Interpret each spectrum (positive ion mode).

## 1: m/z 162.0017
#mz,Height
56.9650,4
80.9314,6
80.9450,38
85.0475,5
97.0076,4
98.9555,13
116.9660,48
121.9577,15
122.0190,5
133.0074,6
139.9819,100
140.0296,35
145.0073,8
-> Likely inorganic or metal-containing ion. RT = 370 s

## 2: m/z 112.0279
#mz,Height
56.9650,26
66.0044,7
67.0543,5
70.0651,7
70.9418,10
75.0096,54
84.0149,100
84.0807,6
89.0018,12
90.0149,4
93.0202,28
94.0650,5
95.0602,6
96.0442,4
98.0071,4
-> Unassigned. RT = 450 s

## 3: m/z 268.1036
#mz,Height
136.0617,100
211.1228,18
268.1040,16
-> [M+H]+ of C10H13N5O4; a weak lead is Adenosine, Nc1ncnc2c1ncn2C1OC(CO)C(O)C1O or something close to it. RT = 322 s.
Assigned peaks: 136.0617: C5H6N5+ (loss of C5H8O4); 268.1040: precursor
Ranked candidates for C10H13N5O4 [M+H]+: Adenosine, Nc1ncnc2c1ncn2C1OC(CO)C(O)C1O: 48%; 2-(6-aminopurin-9-yl)oxane-3,4,5-triol, Nc1ncnc2c1ncn2C1OCC(O)C(O)C1O: 6%; 2-(6-aminopurin-9-yl)-5-methoxyoxolane-3,4-diol, COC1OC(n2cnc3c(N)ncnc32)C(O)C1O: 4%; other: 42%

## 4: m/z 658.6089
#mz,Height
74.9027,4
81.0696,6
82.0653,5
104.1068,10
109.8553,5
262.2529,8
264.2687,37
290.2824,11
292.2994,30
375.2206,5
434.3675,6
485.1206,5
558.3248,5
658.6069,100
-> A weak lead: Cer 41:1;O2, C41H81NO3, [M+Na]+. This ion alone may not settle the call. RT = 318 s.
Assigned peaks: 81.0696: C6H9+; 82.0653: C5H8N+; 104.1068: C5H14NO+; 262.2529: C18H32N+; 264.2687: C18H34N+; 292.2994: C20H38N+; 658.6069: precursor

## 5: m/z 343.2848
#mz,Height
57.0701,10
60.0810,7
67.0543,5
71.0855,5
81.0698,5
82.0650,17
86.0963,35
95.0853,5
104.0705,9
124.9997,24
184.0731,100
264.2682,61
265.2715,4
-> Small ions: 104.0705 C4H10NO2+, 95.0853 C7H11+, 86.0963 C5H12N+, 82.0650 C5H8N+, 67.0543 C5H7+, 60.0810 C3H10N+, 57.0701 C4H9+. RT = 196 s

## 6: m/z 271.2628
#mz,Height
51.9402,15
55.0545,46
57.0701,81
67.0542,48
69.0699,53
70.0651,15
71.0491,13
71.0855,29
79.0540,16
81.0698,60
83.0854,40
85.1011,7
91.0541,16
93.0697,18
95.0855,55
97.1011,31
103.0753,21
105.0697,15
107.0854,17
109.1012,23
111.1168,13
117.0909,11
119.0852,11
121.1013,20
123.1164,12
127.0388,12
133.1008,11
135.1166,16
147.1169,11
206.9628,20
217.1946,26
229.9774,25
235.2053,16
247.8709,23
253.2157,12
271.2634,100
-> Small ions: 117.0909 C6H13O2+, 111.1168 C8H15+, 103.0753 C5H11O2+, 97.1011 C7H13+, 85.1011 C6H13+, 83.0854 C6H11+, 71.0855 C5H11+, 71.0491 C4H7O+, 70.0651 C4H8N+, 69.0699 C5H9+, 67.0542 C5H7+, 57.0701 C4H9+, 55.0545 C4H7+. Possible markers: 70.0651 (proline immonium). RT = 368 s

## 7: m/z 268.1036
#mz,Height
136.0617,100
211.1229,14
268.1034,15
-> Ion C10H14N5O4+, likely [M+H]+ of C10H13N5O4; structure open. RT = 259 s.
Assigned peaks: 136.0617: C5H6N5+ (loss of C5H8O4); 268.1034: precursor
Ranked candidates for C10H13N5O4 [M+H]+: 2-(6-aminopurin-9-yl)-5-methoxyoxolane-3,4-diol, COC1OC(n2cnc3c(N)ncnc32)C(O)C1O: 18%; 2-(hydroxymethyl)-5-(2-imino-1H-purin-9-yl)oxolane-3,4-diol, N=c1nc2c(c[nH]1)ncn2C1OC(CO)C(O)C1O: 10%; Adenosine, Nc1ncnc2c1ncn2C1OC(CO)C(O)C1O: 8%; other: 64%

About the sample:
Sample origin: Mus musculus
Acquired on: Q Exactive
Health: Chagas disease (infected)
Method: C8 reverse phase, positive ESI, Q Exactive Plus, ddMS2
Stomach position: left
Material: stomach tissue
Time: 12 days
Study: Mice GIMap Stomach Positive
